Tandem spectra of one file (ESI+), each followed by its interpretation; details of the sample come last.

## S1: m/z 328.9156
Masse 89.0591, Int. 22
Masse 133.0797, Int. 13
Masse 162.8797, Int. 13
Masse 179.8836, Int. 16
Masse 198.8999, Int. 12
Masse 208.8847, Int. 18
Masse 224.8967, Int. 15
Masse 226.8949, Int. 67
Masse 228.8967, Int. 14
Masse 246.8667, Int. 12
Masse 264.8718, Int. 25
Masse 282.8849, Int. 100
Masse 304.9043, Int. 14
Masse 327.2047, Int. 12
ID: Reads as inorganic or metal-containing ion. A better scan would help confirm this. Estimated probability 0.78. Eluted at 116 s.

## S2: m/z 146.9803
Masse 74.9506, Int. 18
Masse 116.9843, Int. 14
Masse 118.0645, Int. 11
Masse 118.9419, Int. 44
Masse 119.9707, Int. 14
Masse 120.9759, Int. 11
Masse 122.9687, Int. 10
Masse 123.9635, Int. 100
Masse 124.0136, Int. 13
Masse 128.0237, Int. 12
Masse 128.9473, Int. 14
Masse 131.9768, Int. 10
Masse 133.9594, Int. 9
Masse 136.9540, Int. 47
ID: Reads as inorganic or metal-containing ion. Estimated probability 0.80. Eluted at 120 s.

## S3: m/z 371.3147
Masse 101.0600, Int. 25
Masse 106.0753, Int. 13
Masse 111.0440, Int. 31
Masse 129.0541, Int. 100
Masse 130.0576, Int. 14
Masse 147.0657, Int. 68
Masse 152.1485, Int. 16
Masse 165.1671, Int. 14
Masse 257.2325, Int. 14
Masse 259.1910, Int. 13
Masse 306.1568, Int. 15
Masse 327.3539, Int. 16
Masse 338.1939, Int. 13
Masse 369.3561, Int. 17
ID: Composition C22H43O4+; not identified further. Much of the strong signal is not assigned to this ion. Eluted at 122 s.

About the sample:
Instrument: maXis
Run type: blank
Method: RP C18 LC-MS/MS positive, maXis qTOF
Dataset: AMG 500 antibiotics 09222016
Accession: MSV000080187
